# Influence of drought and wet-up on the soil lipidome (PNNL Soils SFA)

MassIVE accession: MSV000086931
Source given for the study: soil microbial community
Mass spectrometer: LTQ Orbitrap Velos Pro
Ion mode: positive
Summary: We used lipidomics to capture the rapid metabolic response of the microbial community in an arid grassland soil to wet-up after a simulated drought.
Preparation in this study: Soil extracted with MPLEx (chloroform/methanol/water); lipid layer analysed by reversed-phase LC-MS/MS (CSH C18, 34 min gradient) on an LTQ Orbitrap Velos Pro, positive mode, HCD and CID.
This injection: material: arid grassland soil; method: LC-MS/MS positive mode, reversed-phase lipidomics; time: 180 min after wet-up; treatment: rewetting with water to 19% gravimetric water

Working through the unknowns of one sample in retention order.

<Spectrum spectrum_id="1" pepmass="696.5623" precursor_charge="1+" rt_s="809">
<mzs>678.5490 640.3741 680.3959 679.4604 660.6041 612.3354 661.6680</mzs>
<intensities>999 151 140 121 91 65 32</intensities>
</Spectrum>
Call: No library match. Candidate ion formulas, none certain: C37H78NO10+, score 0.21.

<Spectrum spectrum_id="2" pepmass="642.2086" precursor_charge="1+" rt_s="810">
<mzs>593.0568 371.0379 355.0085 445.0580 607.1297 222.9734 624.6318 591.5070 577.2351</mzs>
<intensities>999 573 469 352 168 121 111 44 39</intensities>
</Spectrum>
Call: Likely siloxane background ion. This scan alone may not settle the call.

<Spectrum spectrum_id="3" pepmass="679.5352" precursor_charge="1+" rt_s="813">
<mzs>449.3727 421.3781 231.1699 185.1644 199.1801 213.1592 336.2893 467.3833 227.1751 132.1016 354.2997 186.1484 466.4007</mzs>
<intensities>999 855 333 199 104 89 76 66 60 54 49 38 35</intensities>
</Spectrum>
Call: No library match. Candidate ion formulas, none certain: C36H76N2O7P+, score 0.25. Small ions: 132.1016 C6H14NO2+.

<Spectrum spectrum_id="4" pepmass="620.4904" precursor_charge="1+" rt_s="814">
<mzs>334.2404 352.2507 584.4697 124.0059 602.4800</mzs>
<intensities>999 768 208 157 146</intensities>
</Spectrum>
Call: Tentatively Sulfobacin A, CC(C)CCCCCCCCCCCC(O)CC(=O)NC(CS(=O)(=O)O)C(O)CCCCCCCCCCCC(C)C or a related isomer (C34H69NO6S, [M+H]+). Likely class: Fatty Acyls.
Structure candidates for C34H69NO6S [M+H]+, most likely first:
  Sulfobacin A, CC(C)CCCCCCCCCCCC(O)CC(=O)NC(CS(=O)(=O)O)C(O)CCCCCCCCCCCC(C)C, p=0.53
  CCCCCCCCCCCCCCCC(O)C(=O)NC(CS(=O)(=O)O)C(O)CCCCCCCCCCCCCC, p=0.09
  not listed, p=0.38
Peaks:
  124.0059 = C2H6NO3S+
  334.2404 = C17H36NO3S+
  352.2507 = C17H38NO4S+
  584.4697 = C34H66NO4S+ (2 H2O lost)
  602.4800 = C34H68NO5S+ (H2O lost)

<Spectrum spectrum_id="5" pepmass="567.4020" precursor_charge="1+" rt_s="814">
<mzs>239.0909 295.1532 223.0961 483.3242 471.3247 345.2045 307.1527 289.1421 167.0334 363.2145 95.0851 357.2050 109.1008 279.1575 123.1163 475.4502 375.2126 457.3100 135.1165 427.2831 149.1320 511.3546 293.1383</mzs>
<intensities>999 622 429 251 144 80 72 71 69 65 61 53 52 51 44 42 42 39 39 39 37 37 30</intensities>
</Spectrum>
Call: Tentatively Furoadhyperforin B, CCC(C)C(=O)C12C(=O)C3=C(OC(C(C)(C)O)C3)C(CC=C(C)C)(CC(CC=C(C)C)C1(C)CCC=C(C)C)C2=O or a related isomer (C36H54O5, [M+H]+). Likely class: Prenol lipids.
Peaks:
  95.0851 = C7H11+
  109.1008 = C8H13+
  123.1163 = C9H15+
  167.0334 = C8H7O4+
  223.0961 = C12H15O4+
  239.0909 = C12H15O5+
  279.1575 = C16H23O4+
  289.1421 = C17H21O4+
  295.1532 = C16H23O5+
  307.1527 = C17H23O5+
  345.2045 = C21H29O4+
  357.2050 = C22H29O4+
  363.2145 = C21H31O5+
  471.3247 = C33H43O2+ (C3H12O3 lost)
  483.3242 = C34H43O2+ (C2H12O3 lost)

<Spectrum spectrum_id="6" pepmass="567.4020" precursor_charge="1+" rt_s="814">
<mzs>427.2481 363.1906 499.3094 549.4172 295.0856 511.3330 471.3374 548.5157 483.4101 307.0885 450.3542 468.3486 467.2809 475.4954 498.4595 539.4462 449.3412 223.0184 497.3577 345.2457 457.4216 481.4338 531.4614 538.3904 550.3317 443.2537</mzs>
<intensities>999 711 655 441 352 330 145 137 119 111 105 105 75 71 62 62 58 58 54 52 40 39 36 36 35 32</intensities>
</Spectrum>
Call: Best ion formula, uncertain: C36H55O5+. Some main peaks are unassigned, so the spectrum may be mixed.

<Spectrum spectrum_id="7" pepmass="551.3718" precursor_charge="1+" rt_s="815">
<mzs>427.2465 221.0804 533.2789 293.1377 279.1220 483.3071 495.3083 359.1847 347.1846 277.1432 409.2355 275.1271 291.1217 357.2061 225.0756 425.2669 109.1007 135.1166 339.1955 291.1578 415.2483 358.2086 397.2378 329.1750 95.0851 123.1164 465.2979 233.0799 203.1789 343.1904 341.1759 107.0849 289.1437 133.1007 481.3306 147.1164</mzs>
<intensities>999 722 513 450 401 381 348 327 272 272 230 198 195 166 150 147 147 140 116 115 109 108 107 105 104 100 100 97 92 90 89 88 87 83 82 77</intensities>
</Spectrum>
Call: Best ion formula, uncertain: C35H51O5+. Likely class: Prenol lipids.
Structure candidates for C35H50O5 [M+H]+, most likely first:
  CC(C)=CCCC1(C)C(CC=C(C)C)CC2(CC=C(C)C)C(=O)C1(C(=O)C(C)C)C(=O)C1=C2OC(C)(C)C2OC12 (in silico), p=0.06
  CC(C)=CCCC(C)=CCC12CC3C(C4OC4(C)C)C(CC=C(C)C)(C1=O)C(=O)C(C(=O)C(C)C)(C2=O)C3(C)C, p=0.04
  not listed, p=0.90
Peaks:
  95.0851 = C7H11+
  107.0849 = C8H11+
  109.1007 = C8H13+
  123.1164 = C9H15+
  133.1007 = C10H13+
  135.1166 = C10H15+
  147.1164 = C11H15+
  203.1789 = C15H23+
  221.0804 = C12H13O4+
  225.0756 = C11H13O5+
  233.0799 = C13H13O4+
  275.1271 = C16H19O4+
  277.1432 = C16H21O4+
  279.1220 = C15H19O5+
  289.1437 = C17H21O4+
  291.1217 = C16H19O5+
  291.1578 = C17H23O4+
  293.1377 = C16H21O5+
  329.1750 = C20H25O4+
  339.1955 = C22H27O3+
  343.1904 = C21H27O4+
  347.1846 = C20H27O5+
  357.2061 = C22H29O4+ (C13H22O lost)
  359.1847 = C21H27O5+ (C14H24 lost)
  397.2378 = C25H33O4+ (C10H18O lost)
  409.2355 = C26H33O4+ (C9H18O lost)
  415.2483 = C25H35O5+ (C10H16 lost)
  425.2669 = C27H37O4+ (C8H14O lost)
  427.2465 = C26H35O5+ (C9H16 lost)
  465.2979 = C30H41O4+ (C5H10O lost)
  481.3306 = C31H45O4+ (C4H6O lost)
  495.3083 = C31H43O5+ (C4H8 lost)

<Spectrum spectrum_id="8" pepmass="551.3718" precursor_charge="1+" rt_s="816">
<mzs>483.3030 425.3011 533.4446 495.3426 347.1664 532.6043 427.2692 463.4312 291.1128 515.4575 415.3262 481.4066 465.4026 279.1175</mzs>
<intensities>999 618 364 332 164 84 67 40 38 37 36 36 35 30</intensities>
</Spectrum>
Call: Best ion formula, uncertain: C35H51O5+. This scan alone may not settle the call. Some main peaks are unassigned, so the spectrum may be mixed.

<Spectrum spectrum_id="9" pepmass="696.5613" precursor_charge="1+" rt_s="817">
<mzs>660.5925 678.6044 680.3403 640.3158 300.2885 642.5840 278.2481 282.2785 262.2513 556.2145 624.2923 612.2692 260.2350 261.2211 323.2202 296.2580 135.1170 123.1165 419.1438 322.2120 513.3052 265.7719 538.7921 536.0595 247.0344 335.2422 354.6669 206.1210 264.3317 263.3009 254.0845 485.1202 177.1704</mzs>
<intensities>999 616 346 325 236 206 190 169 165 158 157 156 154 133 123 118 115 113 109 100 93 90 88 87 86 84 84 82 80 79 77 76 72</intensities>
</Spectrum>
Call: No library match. No confident formula. Small ions: 135.1170 C10H15+, 123.1165 C9H15+.

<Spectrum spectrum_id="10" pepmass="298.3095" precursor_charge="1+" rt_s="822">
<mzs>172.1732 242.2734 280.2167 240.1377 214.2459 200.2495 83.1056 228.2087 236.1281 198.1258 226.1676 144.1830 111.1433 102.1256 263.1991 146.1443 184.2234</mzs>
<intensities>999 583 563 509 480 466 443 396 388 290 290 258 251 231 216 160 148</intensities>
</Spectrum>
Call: Best ion formula, uncertain: C19H40NO+.

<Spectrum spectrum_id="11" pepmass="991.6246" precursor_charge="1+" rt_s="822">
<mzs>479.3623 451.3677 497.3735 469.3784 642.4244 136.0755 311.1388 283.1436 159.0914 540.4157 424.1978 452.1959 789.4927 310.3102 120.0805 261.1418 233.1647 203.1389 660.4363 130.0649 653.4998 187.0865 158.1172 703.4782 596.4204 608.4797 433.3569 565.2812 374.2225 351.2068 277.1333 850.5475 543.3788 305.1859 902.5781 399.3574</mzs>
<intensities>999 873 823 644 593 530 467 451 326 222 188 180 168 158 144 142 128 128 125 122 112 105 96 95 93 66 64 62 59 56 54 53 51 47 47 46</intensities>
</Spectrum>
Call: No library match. No confident formula. Small ions: 159.0914 C10H11N2+, 158.1172 C8H16NO2+, 136.0755 C8H10NO+, 130.0649 C9H8N+, 120.0805 C8H10N+. Often a marker: 159.0914 (tryptophan immonium), 136.0755 (tyrosine immonium); isomers are possible.

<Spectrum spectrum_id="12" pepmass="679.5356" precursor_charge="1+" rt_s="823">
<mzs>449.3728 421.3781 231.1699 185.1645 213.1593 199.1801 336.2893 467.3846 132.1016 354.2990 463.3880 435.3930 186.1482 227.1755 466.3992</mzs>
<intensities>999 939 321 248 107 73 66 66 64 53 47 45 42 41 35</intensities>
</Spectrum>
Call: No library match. Candidate ion formulas, none certain: C36H76N2O7P+, score 0.58. Top candidate: [M+H]+ of C36H75N2O7P. Under C36H76N2O7P+: fragments: 467.3846 C25H56O5P+, 463.3880 C26H56O4P+, 449.3728 C25H54O4P+, 421.3781 C24H54O3P+, 354.2990 C21H40NO3+, 336.2893 C21H38NO2+, 231.1699 C11H23N2O3+, 227.1755 C12H23N2O2+, 213.1593 C11H21N2O2+, 199.1801 C11H23N2O+, 186.1482 C10H20NO2+, 185.1645 C10H21N2O+, 132.1016 C6H14NO2+.

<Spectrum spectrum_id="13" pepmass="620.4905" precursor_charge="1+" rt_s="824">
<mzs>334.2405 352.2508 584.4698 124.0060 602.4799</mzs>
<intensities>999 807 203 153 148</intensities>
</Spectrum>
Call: Tentatively Sulfobacin A, CC(C)CCCCCCCCCCCC(O)CC(=O)NC(CS(=O)(=O)O)C(O)CCCCCCCCCCCC(C)C or a related isomer (C34H69NO6S, [M+H]+). Likely class: Fatty Acyls.
Structure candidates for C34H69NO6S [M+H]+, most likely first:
  Sulfobacin A, CC(C)CCCCCCCCCCCC(O)CC(=O)NC(CS(=O)(=O)O)C(O)CCCCCCCCCCCC(C)C, p=0.53
  CCCCCCCCCCCCCCCC(O)C(=O)NC(CS(=O)(=O)O)C(O)CCCCCCCCCCCCCC, p=0.09
  not listed, p=0.38
Peaks:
  124.0060 = C2H6NO3S+
  334.2405 = C17H36NO3S+
  352.2508 = C17H38NO4S+
  584.4698 = C34H66NO4S+ (2 H2O lost)
  602.4799 = C34H68NO5S+ (H2O lost)

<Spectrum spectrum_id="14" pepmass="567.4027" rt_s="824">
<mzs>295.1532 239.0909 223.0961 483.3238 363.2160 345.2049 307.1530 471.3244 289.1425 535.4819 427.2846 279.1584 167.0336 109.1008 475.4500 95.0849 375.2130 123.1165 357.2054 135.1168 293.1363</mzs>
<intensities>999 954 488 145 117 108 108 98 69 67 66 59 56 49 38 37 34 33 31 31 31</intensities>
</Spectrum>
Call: Tentatively Furoadhyperforin B, CCC(C)C(=O)C12C(=O)C3=C(OC(C(C)(C)O)C3)C(CC=C(C)C)(CC(CC=C(C)C)C1(C)CCC=C(C)C)C2=O or a related isomer (C36H54O5, [M+H]+). Likely class: Prenol lipids.
Peaks:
  109.1008 = C8H13+
  167.0336 = C8H7O4+
  223.0961 = C12H15O4+
  239.0909 = C12H15O5+
  279.1584 = C16H23O4+
  289.1425 = C17H21O4+
  295.1532 = C16H23O5+
  307.1530 = C17H23O5+
  345.2049 = C21H29O4+
  363.2160 = C21H31O5+
  427.2846 = C27H39O4+ (C9H16O lost)
  471.3244 = C33H43O2+ (C3H12O3 lost)
  483.3238 = C34H43O2+ (C2H12O3 lost)

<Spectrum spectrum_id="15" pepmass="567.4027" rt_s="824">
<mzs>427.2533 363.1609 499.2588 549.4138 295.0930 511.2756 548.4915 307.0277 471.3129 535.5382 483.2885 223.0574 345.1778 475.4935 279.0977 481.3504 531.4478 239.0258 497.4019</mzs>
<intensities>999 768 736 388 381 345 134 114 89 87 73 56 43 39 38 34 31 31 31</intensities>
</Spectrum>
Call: Best ion formula, uncertain: C36H55O5+. This scan alone may not settle the call. Some main peaks are unassigned, so the spectrum may be mixed.
